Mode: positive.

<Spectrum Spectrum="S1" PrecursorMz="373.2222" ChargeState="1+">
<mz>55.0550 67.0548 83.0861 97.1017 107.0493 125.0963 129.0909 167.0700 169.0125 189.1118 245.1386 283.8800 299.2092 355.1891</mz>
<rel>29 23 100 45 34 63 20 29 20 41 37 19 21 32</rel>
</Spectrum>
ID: Tentative composition C19H33O7+. This scan alone may not settle the call. Confidence 0.86. Observed at 4.2 min.

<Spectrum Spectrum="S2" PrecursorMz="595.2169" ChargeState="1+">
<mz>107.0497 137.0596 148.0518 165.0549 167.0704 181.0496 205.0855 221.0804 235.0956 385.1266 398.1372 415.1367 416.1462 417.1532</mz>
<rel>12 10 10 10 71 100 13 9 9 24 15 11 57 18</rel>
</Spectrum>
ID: Tentative composition C32H35O11+. This ion alone may not settle the call. Confidence 0.90. Observed at 4.2 min.

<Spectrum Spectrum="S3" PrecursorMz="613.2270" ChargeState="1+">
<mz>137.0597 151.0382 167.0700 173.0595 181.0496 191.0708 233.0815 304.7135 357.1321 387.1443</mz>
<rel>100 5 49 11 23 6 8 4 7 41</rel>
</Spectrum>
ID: Fragment formulas: 387.1443 C21H23O7+, 181.0496 C9H9O4+, 167.0700 C9H11O3+, 137.0597 C8H9O2+. Likely formula C32H36O12 ([M+H]+, ion C32H37O12+). Likely class: Furanoid lignans. Confidence 0.79. Observed at 4.2 min.

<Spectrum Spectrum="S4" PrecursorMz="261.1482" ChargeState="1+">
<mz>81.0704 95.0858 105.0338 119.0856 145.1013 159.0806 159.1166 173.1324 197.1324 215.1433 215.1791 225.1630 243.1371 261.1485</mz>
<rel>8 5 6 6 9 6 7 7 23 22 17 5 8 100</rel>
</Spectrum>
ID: Tentative composition C16H21O3+. May be an in-source fragment. Confidence 0.74. Observed at 4.2 min.

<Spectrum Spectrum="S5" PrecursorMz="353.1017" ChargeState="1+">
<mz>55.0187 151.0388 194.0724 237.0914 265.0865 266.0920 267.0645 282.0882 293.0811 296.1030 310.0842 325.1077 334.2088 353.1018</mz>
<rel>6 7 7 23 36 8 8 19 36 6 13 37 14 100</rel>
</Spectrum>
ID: Likely formula C20H16O6 ([M+H]+, ion C20H17O6+). Confidence 0.72. Observed at 4.3 min.

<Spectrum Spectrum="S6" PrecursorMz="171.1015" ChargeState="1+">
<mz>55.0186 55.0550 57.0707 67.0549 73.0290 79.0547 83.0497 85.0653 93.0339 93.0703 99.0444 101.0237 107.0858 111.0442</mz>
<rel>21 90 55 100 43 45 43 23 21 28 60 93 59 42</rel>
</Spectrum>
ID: Fragment formulas: 101.0237 C4H5O3+, 99.0444 C5H7O2+, 67.0549 C5H7+, 55.0550 C4H7+. Likely formula C9H14O3 ([M+H]+, ion C9H15O3+). Confidence 0.80. Observed at 4.3 min.

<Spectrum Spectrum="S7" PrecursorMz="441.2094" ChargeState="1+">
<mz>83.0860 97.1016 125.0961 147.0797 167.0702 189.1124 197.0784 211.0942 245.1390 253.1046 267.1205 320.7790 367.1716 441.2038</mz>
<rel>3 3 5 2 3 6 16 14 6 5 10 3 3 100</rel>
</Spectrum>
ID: Ranked ion formulas (unconfirmed): C20H34NaO9+ 0.63. Top candidate: [M+Na]+ of C20H34O9. Under C20H34NaO9+: peaks explained: 211.0942 C9H16NaO4+, 197.0784 C8H14NaO4+. Observed at 4.3 min.

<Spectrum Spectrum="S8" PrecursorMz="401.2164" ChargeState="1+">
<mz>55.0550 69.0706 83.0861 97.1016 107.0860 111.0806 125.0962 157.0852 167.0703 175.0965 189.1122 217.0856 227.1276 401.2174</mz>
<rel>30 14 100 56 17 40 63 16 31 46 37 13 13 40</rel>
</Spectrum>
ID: Fragments: 175.0965 C8H15O4+, 125.0962 C8H13O+, 97.1016 C7H13+, 83.0861 C6H11+. Tentative composition C20H33O8+. Confidence 0.70. Observed at 4.3 min.

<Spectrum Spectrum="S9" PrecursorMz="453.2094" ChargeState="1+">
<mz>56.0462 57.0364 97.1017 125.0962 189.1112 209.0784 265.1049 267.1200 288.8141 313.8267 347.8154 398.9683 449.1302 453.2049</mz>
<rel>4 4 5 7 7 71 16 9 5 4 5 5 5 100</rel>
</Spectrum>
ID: Ranked ion formulas (unconfirmed): C21H34NaO9+ 0.15. Low-mass fragments fit 125.0962 C8H13O+, 97.1017 C7H13+. Observed at 4.3 min.

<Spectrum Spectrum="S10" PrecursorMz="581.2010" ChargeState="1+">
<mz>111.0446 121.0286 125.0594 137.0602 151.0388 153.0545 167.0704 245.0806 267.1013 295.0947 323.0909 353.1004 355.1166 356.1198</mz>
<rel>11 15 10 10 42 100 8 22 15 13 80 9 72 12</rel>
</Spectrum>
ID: Main product ions: 267.1013 C17H15O3+, 245.0806 C14H13O4+, 153.0545 C8H9O3+, 151.0388 C8H7O3+. Tentative composition C31H33O11+. Confidence 0.79. Observed at 4.3 min.

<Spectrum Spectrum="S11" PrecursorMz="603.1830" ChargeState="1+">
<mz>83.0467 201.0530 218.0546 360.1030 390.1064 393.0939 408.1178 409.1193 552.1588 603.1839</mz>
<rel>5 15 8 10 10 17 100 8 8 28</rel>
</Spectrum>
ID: Likely formula C31H32O11 ([M+Na]+, ion C31H32NaO11+). Likely class: 2-arylbenzofuran flavonoids. This scan alone may not settle the call. Confidence 0.92. Observed at 4.3 min.
Candidates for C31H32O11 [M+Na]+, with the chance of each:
  COc1cc(C(=O)C(CO)Oc2c(OC)cc(C3Oc4c(OC)cc(C=CC=O)cc4C3CO)cc2OC)ccc1O (in silico): 15%
  none of these: 85%

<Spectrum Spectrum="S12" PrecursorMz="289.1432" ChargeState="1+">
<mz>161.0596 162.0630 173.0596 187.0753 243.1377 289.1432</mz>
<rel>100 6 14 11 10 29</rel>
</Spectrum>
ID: [M+H]+ of C17H20O4; best candidate, uncertain: CC1(C(=O)O)CCCC2(C)c3ccc(O)cc3C(=O)CC12. Likely class: Prenol lipids. Confidence 0.66. Observed at 4.3 min.
Candidates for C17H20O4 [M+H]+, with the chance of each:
  CC1(C(=O)O)CCCC2(C)c3ccc(O)cc3C(=O)CC12: 66%
  CC1(C(=O)O)CCCC2(C)c3cc(O)ccc3C(=O)CC12 (in silico): 3%
  none of these: 31%

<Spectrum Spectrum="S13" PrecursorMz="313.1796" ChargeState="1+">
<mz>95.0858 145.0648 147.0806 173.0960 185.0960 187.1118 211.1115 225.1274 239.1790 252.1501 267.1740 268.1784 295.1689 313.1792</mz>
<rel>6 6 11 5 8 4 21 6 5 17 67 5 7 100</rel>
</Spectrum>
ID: Assigned ions: 295.1689 C20H23O2+, 267.1740 C19H23O+, 211.1115 C15H15O+, 185.0960 C13H13O+, 147.0806 C10H11O+, 95.0858 C7H11+. Likely formula C20H24O3 ([M+H]+, ion C20H25O3+). Confidence 0.72. Observed at 4.3 min.

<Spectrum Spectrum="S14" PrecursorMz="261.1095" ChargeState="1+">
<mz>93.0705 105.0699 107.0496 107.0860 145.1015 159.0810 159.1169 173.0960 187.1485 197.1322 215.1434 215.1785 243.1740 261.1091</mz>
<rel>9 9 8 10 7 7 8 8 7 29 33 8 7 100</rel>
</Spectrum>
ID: Likely formula C13H18O4 ([M+Na]+, ion C13H18NaO4+). This scan alone may not settle the call. Confidence 0.71. Observed at 4.4 min.

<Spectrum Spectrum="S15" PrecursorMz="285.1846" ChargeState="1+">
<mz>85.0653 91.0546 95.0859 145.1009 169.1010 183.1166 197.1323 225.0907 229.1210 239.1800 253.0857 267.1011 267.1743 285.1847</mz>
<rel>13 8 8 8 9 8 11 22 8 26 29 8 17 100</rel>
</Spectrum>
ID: Composition C19H25O2+; not identified further. Confidence 1.00. Observed at 4.4 min.

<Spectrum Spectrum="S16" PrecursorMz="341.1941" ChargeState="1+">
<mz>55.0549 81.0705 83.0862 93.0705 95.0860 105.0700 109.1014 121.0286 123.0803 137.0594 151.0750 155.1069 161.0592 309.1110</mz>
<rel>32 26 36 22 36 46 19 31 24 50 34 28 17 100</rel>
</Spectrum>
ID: Low-mass fragments fit 155.1069 C9H15O2+, 123.0803 C8H11O+, 109.1014 C8H13+, 105.0700 C8H9+, 95.0860 C7H11+, 93.0705 C7H9+, 81.0705 C6H9+. Observed at 4.4 min.

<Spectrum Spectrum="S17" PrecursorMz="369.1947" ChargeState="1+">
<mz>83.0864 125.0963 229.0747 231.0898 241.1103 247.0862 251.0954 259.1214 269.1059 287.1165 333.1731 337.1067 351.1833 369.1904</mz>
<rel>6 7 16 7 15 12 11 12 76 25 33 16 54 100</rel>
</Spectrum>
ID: Low-mass fragments fit 125.0963 C8H13O+. Observed at 4.4 min.

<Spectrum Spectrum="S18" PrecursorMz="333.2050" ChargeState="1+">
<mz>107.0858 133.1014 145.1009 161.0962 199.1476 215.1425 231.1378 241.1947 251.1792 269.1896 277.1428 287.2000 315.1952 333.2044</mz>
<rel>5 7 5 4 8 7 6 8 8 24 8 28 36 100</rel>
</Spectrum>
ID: Neutral losses: H2O to 315.1952, CH2O2 to 287.2000, C4H8 to 277.1428, CH2O2 + H2O to 269.1896. Low-mass fragments fit 133.1014 C10H13+, 107.0858 C8H11+. Observed at 4.4 min.

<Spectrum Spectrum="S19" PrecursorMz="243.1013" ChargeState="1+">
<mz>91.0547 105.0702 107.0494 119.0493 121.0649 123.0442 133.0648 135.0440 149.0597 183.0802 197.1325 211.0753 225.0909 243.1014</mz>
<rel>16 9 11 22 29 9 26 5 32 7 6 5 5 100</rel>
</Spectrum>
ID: [M+H]+ of C15H14O3; probably Pinostilbene, COc1cc(O)cc(C=Cc2ccc(O)cc2)c1 or a near isomer. Likely class: Stilbenes. Confidence 0.79. Observed at 4.4 min.
Candidates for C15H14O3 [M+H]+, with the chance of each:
  Pinostilbene, COc1cc(O)cc(C=Cc2ccc(O)cc2)c1: 37%
  3-[2-(2-hydroxyphenyl)ethenyl]-5-methoxyphenol, COc1cc(O)cc(C=Cc2ccccc2O)c1: 11%
  Desoxyrhapontigenin, COc1ccc(C=Cc2cc(O)cc(O)c2)cc1: 5%
  3-[(E)-2-(3-hydroxyphenyl)ethenyl]-5-methoxyphenol, COc1cc(O)cc(C=Cc2cccc(O)c2)c1: 3%
  none of these: 44%

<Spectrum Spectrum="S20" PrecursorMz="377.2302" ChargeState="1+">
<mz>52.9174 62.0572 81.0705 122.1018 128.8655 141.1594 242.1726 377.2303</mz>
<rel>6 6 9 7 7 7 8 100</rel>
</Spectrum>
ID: Composition C20H34NaO5+; not identified further. This scan alone may not settle the call. Observed at 4.5 min.

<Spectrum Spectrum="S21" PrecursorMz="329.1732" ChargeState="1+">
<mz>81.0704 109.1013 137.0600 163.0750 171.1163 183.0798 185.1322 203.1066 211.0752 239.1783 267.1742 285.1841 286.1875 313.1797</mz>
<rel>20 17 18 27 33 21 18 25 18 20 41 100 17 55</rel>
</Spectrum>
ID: Neutral losses: CO2 to 285.1841. Low-mass fragments fit 137.0600 C8H9O2+, 109.1013 C8H13+, 81.0704 C6H9+. Observed at 4.5 min.

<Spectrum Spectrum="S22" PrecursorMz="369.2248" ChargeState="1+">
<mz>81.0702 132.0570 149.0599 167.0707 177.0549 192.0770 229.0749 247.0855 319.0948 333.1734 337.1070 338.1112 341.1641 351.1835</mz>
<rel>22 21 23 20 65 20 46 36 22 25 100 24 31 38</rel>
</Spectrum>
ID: Low-mass fragments fit 167.0707 C9H11O3+, 81.0702 C6H9+. Observed at 4.5 min.

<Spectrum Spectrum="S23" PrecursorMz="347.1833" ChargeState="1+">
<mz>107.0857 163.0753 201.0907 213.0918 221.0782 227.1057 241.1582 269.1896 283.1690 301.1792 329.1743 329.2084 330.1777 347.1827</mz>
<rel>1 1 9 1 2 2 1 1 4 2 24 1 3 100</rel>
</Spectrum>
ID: Neutral losses: H2O to 329.1743, CH2O2 + H2O to 283.1690. Observed at 4.5 min.

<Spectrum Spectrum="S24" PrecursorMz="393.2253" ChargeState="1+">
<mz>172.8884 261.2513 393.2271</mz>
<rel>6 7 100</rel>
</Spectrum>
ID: Tentative composition C20H34NaO6+. This scan alone may not settle the call. Observed at 4.5 min.

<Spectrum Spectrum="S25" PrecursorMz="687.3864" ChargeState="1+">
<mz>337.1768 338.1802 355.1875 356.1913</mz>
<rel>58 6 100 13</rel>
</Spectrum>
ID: Composition C40H56NaO8+; not identified further. Observed at 4.6 min.

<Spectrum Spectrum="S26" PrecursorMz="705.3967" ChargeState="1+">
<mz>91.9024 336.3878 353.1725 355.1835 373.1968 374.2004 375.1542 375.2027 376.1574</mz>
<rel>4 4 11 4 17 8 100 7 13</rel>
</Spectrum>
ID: Tentative composition C40H58NaO9+. This ion alone may not settle the call. Observed at 4.6 min.

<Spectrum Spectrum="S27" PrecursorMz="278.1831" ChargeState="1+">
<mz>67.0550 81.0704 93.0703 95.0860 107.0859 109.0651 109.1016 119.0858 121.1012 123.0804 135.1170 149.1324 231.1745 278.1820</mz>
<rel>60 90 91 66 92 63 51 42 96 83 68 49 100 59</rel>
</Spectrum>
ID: [M+H]+ of C17H24O3; best candidate, uncertain: 13-Keto-8(14)-Podocarpen-18-oic acid, CC1(C(=O)O)CCCC2(C)C3CCC(=O)C=C3CCC12. What was isolated is the M+1 isotope of that ion. Confidence 0.51. Observed at 4.6 min.

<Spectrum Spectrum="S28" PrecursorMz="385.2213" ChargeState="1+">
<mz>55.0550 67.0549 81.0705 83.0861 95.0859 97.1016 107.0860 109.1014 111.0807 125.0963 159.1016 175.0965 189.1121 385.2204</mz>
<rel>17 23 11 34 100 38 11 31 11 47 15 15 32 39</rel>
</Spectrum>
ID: Ranked ion formulas (unconfirmed): C20H33O7+ 0.48. Low-mass fragments fit 159.1016 C8H15O3+, 125.0963 C8H13O+, 111.0807 C7H11O+, 109.1014 C8H13+, 97.1016 C7H13+, 95.0859 C7H11+, 83.0861 C6H11+, 81.0705 C6H9+. Observed at 4.6 min.

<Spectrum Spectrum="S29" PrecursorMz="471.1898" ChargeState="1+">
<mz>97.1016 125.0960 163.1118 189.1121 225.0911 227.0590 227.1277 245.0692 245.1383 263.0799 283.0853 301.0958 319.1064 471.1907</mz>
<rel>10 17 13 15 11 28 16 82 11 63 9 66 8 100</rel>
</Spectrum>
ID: Low-mass fragments fit 163.1118 C11H15O+, 125.0960 C8H13O+, 97.1016 C7H13+. Observed at 4.6 min.

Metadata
Mass spectrometer: Q Exactive
Study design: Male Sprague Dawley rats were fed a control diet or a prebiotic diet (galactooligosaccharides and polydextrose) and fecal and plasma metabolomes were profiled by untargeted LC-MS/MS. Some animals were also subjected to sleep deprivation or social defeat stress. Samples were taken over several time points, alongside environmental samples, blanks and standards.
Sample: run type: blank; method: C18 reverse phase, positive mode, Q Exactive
Study: ONR Primary - Stool and Plasma
MassIVE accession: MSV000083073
